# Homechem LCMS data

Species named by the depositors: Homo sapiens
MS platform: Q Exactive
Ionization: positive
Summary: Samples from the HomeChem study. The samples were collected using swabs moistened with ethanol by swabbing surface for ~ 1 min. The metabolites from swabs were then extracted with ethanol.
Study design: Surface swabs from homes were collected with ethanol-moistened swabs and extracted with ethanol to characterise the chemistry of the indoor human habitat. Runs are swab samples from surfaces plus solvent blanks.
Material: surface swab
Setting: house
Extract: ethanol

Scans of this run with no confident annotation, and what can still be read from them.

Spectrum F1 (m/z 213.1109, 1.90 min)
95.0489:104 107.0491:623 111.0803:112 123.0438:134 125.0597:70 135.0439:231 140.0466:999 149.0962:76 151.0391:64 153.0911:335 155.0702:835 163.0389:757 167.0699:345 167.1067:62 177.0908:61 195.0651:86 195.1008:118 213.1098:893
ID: Neutral losses: H2O to 195.1008, C2H6O to 167.0699. Low-mass fragments fit 155.0702 C8H11O3+, 149.0962 C10H13O+, 125.0597 C7H9O2+, 123.0438 C7H7O2+, 111.0803 C7H11O+, 107.0491 C7H7O+, 95.0489 C6H7O+.

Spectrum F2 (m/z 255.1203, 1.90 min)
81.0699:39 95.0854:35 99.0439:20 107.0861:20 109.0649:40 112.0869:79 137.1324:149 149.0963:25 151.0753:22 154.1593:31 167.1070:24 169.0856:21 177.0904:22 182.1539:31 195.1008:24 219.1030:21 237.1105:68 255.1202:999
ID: Ion C11H20NaO5+, likely [M+Na]+ of C11H20O5; structure open.
Peak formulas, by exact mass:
  81.0699 C6H9+
  95.0854 C7H11+
  99.0439 C5H7O2+
  107.0861 C8H11+
  109.0649 C7H9O+
  137.1324 C10H17+
  149.0963 C10H13O+
  151.0753 C9H11O2+
  167.1070 C10H15O2+ (CH5NaO3 lost)
  169.0856 C9H13O3+ (C2H7NaO2 lost)
  177.0904 C11H13O2+ (H7NaO3 lost)
  195.1008 C11H15O3+ (H5NaO2 lost)
  237.1105 C11H18NaO4+ (H2O lost)
  255.1202 C11H20NaO5+ (precursor)

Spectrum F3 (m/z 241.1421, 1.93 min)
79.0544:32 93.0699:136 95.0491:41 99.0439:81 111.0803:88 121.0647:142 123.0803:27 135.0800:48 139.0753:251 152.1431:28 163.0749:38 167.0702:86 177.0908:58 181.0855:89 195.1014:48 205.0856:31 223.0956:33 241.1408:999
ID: Low-mass fragments fit 123.0803 C8H11O+, 121.0647 C8H9O+, 111.0803 C7H11O+, 99.0439 C5H7O2+, 95.0491 C6H7O+, 93.0699 C7H9+, 79.0544 C6H7+.

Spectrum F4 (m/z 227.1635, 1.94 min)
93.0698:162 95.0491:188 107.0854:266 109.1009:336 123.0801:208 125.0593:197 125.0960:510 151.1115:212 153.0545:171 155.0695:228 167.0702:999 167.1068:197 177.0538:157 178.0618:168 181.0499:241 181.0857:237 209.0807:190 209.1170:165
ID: Ion C13H23O3+, likely [M+H]+ of C13H22O3; structure open.
Peak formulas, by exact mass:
  93.0698 C7H9+
  95.0491 C6H7O+
  107.0854 C8H11+
  109.1009 C8H13+
  123.0801 C8H11O+
  125.0593 C7H9O2+
  151.1115 C10H15O+ (C3H8O2 lost)
  155.0695 C8H11O3+ (C5H12 lost)
  167.1068 C10H15O2+ (C3H8O lost)

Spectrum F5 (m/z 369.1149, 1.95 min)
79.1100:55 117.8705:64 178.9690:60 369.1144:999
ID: Ion formula C15H22NaO9+; adduct and structure open. A better scan would help confirm this.

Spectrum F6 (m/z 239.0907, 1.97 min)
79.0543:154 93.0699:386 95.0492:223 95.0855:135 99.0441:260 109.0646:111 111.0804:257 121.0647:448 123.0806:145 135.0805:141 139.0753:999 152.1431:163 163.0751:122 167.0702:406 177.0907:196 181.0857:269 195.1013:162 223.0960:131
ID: Tentative composition C12H15O5+.
Peak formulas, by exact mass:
  79.0543 C6H7+
  93.0699 C7H9+
  95.0492 C6H7O+
  95.0855 C7H11+
  99.0441 C5H7O2+
  109.0646 C7H9O+
  111.0804 C7H11O+
  121.0647 C8H9O+
  123.0806 C8H11O+
  139.0753 C8H11O2+
  163.0751 C10H11O2+ (C2H4O3 lost)
  167.0702 C9H11O3+ (C3H4O2 lost)
  177.0907 C11H13O2+ (CH2O3 lost)
  181.0857 C10H13O3+ (C2H2O2 lost)
  195.1013 C11H15O3+ (CO2 lost)
Structure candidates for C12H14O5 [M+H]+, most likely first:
  C=CC(=O)OC1CC2OC1(C)C1C(=O)OCC21 (19%)
  C=CC(=O)OC1CC2(C)OC1C1COC(=O)C12 (14%)
  C=CC(=O)OC1CC2(C)OC1C1C(=O)OCC12 (13%)
  other (54%)

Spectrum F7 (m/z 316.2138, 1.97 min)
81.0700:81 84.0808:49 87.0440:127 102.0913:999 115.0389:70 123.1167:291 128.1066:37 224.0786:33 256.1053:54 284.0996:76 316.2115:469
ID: Low-mass fragments fit 123.1167 C9H15+, 115.0389 C5H7O3+, 102.0913 C5H12NO+, 87.0440 C4H7O2+, 81.0700 C6H9+.

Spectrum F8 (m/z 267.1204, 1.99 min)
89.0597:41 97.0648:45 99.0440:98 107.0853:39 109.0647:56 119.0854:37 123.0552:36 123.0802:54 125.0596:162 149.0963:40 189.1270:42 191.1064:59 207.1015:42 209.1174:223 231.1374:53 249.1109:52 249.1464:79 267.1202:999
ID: Ion C12H20NaO5+, likely [M+Na]+ of C12H20O5; structure open.
Peak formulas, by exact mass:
  89.0597 C4H9O2+
  97.0648 C6H9O+
  99.0440 C5H7O2+
  107.0853 C8H11+
  109.0647 C7H9O+
  119.0854 C9H11+
  123.0802 C8H11O+
  125.0596 C7H9O2+
  149.0963 C10H13O+
  191.1064 C12H15O2+ (H5NaO3 lost)
  207.1015 C12H15O3+ (H5NaO2 lost)
  209.1174 C12H17O3+ (H3NaO2 lost)
  267.1202 C12H20NaO5+ (precursor)

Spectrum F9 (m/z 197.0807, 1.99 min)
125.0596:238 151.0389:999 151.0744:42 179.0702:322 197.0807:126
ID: Tentatively beta-Hydroxypropiovanillone, COc1cc(C(=O)CCO)ccc1O (C10H12O4, [M+H]+). Class: Organooxygen compounds.
Peak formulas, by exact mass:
  125.0596 C7H9O2+ (C3H4O2 lost)
  151.0389 C8H7O3+ (C2H6O lost)
  151.0744 C9H11O2+ (CH2O2 lost)
  179.0702 C10H11O3+ (H2O lost)
  197.0807 C10H13O4+ (precursor)
Structure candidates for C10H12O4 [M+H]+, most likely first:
  beta-Hydroxypropiovanillone, COc1cc(C(=O)CCO)ccc1O (59%)
  3-hydroxy-1-(3-hydroxy-4-methoxyphenyl)propan-1-one, COc1ccc(C(=O)CCO)cc1O (3%)
  other (38%)

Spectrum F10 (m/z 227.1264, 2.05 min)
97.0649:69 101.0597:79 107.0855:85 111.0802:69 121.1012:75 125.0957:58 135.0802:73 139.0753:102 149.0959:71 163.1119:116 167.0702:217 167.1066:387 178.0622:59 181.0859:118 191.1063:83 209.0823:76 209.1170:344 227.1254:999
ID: Tentative composition C10H20NaO4+. The call may need more than this one scan.
Peak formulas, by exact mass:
  97.0649 C6H9O+
  101.0597 C5H9O2+
  107.0855 C8H11+
  111.0802 C7H11O+
  139.0753 C8H11O2+ (C2H9NaO2 lost)
  149.0959 C10H13O+ (H7NaO3 lost)
  167.1066 C10H15O2+ (H5NaO2 lost)
  227.1254 C10H20NaO4+ (precursor)

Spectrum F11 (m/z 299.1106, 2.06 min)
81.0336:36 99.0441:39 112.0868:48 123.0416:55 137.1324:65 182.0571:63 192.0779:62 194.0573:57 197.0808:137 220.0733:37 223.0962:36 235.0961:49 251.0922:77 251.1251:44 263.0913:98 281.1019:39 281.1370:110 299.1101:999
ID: Low-mass fragments fit 137.1324 C10H17+, 112.0868 C5H10N3+, 99.0441 C5H7O2+, 81.0336 C5H5O+.

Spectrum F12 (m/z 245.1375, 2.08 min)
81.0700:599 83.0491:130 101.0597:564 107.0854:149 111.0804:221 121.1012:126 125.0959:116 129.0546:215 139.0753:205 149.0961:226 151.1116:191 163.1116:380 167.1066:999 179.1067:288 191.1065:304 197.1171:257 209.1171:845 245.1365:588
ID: Neutral losses: 2 H2O to 209.1171, 3 H2O to 191.1065. Low-mass fragments fit 151.1116 C10H15O+, 129.0546 C6H9O3+, 111.0804 C7H11O+, 107.0854 C8H11+, 101.0597 C5H9O2+, 83.0491 C5H7O+, 81.0700 C6H9+.

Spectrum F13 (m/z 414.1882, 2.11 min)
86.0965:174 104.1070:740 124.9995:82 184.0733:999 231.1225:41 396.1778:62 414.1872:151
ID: Tentatively the lipid LPC 8:1;O2 (C16H32NO9P, [M+H]+).
Peak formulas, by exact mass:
  86.0965 C5H12N+
  104.1070 C5H14NO+
  124.9995 C2H6O4P+
  184.0733 C5H15NO4P+
  231.1225 C11H19O5+
  396.1778 C16H31NO8P+ (H2O lost)
  414.1872 C16H33NO9P+ (precursor)

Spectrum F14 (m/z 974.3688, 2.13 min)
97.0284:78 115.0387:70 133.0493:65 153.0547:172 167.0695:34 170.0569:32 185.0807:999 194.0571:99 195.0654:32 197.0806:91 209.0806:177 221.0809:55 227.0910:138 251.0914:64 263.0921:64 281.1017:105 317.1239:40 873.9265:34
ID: Tentative composition C40H64NO26+.
Peak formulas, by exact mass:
  97.0284 C5H5O2+
  115.0387 C5H7O3+
  133.0493 C5H9O4+
  153.0547 C8H9O3+
  185.0807 C9H13O4+
  197.0806 C10H13O4+
  209.0806 C11H13O4+
  221.0809 C12H13O4+
  227.0910 C11H15O5+
  251.0914 C13H15O5+
  263.0921 C14H15O5+
  281.1017 C14H17O6+
  317.1239 C14H21O8+

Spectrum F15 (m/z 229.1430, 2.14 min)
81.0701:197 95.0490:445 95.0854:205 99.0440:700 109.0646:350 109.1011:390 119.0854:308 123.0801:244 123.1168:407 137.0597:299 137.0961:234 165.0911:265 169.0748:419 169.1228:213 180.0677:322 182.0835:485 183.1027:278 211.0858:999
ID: Ion C12H21O4+, likely [M+H]+ of C12H20O4; structure open.
Peak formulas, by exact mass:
  81.0701 C6H9+
  95.0490 C6H7O+
  95.0854 C7H11+
  99.0440 C5H7O2+
  109.0646 C7H9O+
  109.1011 C8H13+
  119.0854 C9H11+
  123.0801 C8H11O+
  123.1168 C9H15+
  137.0961 C9H13O+ (C3H8O3 lost)
  165.0911 C10H13O2+ (C2H8O2 lost)
  169.1228 C10H17O2+ (C2H4O2 lost)
